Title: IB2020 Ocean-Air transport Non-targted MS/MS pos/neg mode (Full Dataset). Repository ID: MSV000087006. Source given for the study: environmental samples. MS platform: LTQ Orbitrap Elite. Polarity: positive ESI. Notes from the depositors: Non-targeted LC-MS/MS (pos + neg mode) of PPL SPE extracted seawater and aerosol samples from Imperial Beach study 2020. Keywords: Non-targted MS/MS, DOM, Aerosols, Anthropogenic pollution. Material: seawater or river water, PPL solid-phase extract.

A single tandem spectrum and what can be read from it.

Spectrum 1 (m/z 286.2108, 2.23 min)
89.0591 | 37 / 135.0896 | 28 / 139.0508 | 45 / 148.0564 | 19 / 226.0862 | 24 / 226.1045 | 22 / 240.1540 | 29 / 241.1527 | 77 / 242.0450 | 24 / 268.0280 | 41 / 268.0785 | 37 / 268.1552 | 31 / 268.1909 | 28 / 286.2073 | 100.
Precursor loses C2H7N to 241.1527. Small ions: 89.0591 C4H9O2+. No formula scored well. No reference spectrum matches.
